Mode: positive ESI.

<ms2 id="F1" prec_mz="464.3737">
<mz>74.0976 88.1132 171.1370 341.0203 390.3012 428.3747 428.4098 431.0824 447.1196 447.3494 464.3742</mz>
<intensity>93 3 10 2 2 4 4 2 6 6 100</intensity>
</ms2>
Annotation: Tentative composition C28H50NO4+. RT 235 s.
Assigned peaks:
  464.3742: C28H50NO4+ precursor
  447.3494: C28H47O4+ (loss of NH3)
  171.1370: C10H19O2+
  74.0976: C4H12N+

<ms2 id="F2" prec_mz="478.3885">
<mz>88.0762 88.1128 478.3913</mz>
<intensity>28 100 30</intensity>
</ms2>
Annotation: Tentative composition C29H52NO4+. RT 236 s.
Assigned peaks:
  478.3913: C29H52NO4+ precursor
  88.1128: C5H14N+
  88.0762: C4H10NO+

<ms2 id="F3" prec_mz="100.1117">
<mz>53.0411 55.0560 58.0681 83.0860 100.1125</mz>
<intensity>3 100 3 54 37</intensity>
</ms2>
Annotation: Tentative composition C6H14N+. A better scan would help confirm this. Much of the strong signal is not assigned to this ion. RT 240 s.

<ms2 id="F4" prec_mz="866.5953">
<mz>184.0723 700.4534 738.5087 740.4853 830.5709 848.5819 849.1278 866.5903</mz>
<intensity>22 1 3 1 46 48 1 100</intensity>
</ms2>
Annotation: Tentatively the lipid PC 40:6;O2 (C48H84NO10P, [M+H]+). RT 244 s.
Assigned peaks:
  866.5903: C48H85NO10P+ precursor
  848.5819: C48H83NO9P+ (loss of H2O)
  830.5709: C48H81NO8P+ (loss of 2 H2O)
  184.0723: C5H15NO4P+

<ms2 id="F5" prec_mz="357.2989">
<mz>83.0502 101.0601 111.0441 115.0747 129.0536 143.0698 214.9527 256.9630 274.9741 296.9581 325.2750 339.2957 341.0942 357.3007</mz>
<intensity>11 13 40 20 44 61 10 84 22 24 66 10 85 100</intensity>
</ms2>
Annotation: Tentative composition C21H41O4+. Class: Fatty Acyls. RT 251 s.
Assigned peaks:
  357.3007: C21H41O4+ precursor
  325.2750: C20H37O3+ (loss of CH4O)
  143.0698: C7H11O3+
  129.0536: C6H9O3+
  115.0747: C6H11O2+
  111.0441: C6H7O2+
  101.0601: C5H9O2+
  83.0502: C5H7O+

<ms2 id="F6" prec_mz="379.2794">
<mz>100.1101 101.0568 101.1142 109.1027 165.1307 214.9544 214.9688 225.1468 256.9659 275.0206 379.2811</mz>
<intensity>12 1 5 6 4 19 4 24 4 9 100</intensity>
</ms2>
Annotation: Tentative composition C21H40NaO4+. Another ion of the same compound would help confirm this. RT 253 s.

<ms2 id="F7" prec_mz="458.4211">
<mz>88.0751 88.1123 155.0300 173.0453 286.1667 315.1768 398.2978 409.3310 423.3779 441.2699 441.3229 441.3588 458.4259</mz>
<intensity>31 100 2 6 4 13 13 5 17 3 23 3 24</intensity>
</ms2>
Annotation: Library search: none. Candidate ion formulas, none certain: C27H56NO4+, score 0.53. Assuming C27H56NO4+: main product ions: 88.1123 C5H14N+, 88.0751 C4H10NO+. RT 254 s.

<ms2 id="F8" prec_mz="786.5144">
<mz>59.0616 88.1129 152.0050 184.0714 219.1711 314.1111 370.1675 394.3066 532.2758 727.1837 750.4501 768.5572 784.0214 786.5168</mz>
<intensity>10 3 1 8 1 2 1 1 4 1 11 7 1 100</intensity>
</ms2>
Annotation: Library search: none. No formula scored well. Fragments with one fitting formula: 88.1129 C5H14N+, 59.0616 C2H7N2+. RT 254 s.

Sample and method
Source: Ovis aries
Material: plasma
Treatment: gestational BPA
Dose: high
Title: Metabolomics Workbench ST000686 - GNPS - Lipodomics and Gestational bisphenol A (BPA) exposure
